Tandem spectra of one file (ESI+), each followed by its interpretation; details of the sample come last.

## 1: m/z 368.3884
88.076(0.04) C4H10NO+;
102.094(0.05);
107.085(0.03) C8H11+;
197.081(0.03);
268.984(0.03);
284.295(0.16) C18H38NO+ loss of C6H12;
285.299(0.04);
366.314(0.02);
366.367(0.02);
368.389(1.00) C24H50NO+ precursor
Interpretation: Tentatively N-hexyloctadecanamide, CCCCCCCCCCCCCCCCCC(=O)NCCCCCC or a related isomer (C24H49NO, [M+H]+). Confidence 0.51. Eluted at 9.1 min.
Ranked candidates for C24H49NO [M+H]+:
  N-hexyloctadecanamide, CCCCCCCCCCCCCCCCCC(=O)NCCCCCC: 43%
  not listed: 57%

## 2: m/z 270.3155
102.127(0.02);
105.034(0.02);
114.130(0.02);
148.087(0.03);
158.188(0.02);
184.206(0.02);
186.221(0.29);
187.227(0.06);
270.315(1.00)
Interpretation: Candidate ion formulas, none certain: C18H40N+ 0.70. Under C18H40N+: fragment formulas: 186.221 C12H28N+, 184.206 C12H26N+. Eluted at 9.2 min.

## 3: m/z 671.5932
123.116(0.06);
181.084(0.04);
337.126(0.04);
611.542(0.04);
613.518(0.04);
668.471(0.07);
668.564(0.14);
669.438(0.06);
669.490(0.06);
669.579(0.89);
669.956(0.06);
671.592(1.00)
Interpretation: Likely inorganic or metal-containing ion. This scan alone may not settle the call. Confidence 0.78. Eluted at 9.4 min.

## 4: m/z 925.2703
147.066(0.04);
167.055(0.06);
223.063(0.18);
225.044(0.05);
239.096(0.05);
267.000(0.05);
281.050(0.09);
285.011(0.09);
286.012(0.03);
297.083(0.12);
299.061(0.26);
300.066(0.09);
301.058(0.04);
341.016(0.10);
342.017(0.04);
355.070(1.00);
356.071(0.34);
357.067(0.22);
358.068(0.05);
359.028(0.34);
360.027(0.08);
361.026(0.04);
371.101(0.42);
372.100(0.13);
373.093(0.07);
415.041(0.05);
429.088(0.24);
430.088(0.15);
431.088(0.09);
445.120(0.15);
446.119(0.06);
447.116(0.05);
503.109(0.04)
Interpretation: Likely siloxane background ion. Confidence 0.95. Eluted at 9.5 min.

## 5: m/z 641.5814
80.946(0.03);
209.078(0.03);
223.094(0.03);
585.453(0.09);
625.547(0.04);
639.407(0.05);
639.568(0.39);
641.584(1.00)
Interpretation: Candidate ion formulas, none certain: C38H77N2O5+ 0.14. Eluted at 9.5 min.

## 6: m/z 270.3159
97.064(0.01);
102.128(0.02) C6H16N+;
114.129(0.01);
158.191(0.01);
184.202(0.02);
186.222(0.33) C12H28N+ loss of C6H12;
187.224(0.02);
189.114(0.01);
226.256(0.01);
230.143(0.03);
270.316(1.00) C18H40N+ precursor
Interpretation: Best ion formula, uncertain: C18H40N+. This spectrum alone may not be enough to confirm it. Confidence 0.72. Eluted at 9.7 min.

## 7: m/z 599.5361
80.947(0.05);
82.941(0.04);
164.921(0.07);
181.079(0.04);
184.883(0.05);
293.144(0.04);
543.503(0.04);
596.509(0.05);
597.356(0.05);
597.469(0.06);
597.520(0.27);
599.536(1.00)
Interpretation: Likely inorganic or metal-containing ion. Confidence 0.65. Eluted at 9.8 min.

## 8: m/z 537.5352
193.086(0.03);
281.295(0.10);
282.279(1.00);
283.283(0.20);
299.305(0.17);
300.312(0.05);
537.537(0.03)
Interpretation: Candidate ion formulas, none certain: C34H69N2O2+ 0.53. Top candidate: [M+H]+ of C34H68N2O2. Under C34H69N2O2+: fragments: 299.305 C18H39N2O+, 282.279 C18H36NO+, 281.295 C18H37N2+. Eluted at 10.1 min.

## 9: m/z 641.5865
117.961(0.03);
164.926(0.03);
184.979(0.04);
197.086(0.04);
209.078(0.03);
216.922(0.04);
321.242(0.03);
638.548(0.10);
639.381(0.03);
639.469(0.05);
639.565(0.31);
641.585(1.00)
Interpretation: Likely inorganic or metal-containing ion. Confidence 0.65. Eluted at 10.2 min.

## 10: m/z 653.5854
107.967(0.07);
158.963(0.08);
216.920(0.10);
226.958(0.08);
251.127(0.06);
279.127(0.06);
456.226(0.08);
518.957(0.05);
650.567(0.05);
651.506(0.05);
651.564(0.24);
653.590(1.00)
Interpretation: Likely inorganic or metal-containing ion. Confidence 0.65. Eluted at 10.3 min.

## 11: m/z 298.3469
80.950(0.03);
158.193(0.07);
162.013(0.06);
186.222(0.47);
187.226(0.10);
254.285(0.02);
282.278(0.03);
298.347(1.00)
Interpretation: Candidate ion formulas, none certain: C20H44N+ 0.41. Eluted at 10.4 min.

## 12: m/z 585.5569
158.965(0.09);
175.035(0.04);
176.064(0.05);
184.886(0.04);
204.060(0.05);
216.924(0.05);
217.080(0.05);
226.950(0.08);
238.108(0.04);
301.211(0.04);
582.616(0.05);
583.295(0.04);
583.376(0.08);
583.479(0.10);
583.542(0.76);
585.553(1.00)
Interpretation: Candidate ion formulas, none certain: C35H73N2O4+ 0.18. Eluted at 10.5 min.

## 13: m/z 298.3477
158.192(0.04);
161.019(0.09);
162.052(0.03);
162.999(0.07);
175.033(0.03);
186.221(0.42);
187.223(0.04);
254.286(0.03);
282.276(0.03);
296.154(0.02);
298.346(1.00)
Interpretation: Candidate ion formulas, none certain: C20H44N+ 0.19. Eluted at 11.0 min.

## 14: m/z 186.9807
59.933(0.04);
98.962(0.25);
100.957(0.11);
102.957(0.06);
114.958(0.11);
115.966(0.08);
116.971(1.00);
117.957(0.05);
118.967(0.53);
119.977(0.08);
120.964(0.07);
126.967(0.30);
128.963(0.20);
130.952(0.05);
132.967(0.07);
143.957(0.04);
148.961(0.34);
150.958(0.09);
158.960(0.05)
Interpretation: Likely inorganic or metal-containing ion. Confidence 0.80. Eluted at 11.2 min.

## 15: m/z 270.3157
102.128(0.02) C6H16N+;
134.019(0.02);
148.084(0.01);
158.191(0.01);
184.206(0.03) C12H26N+ loss of C6H14;
186.222(0.36) C12H28N+ loss of C6H12;
187.224(0.04);
204.056(0.01);
230.140(0.03);
254.246(0.02);
270.316(1.00) C18H40N+ precursor
Interpretation: Best ion formula, uncertain: C18H40N+. This spectrum alone may not be enough to confirm it. Confidence 0.83. Eluted at 11.3 min.

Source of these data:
Source: Homo sapiens
Acquired on: maXis
Material: blood plasma
Study: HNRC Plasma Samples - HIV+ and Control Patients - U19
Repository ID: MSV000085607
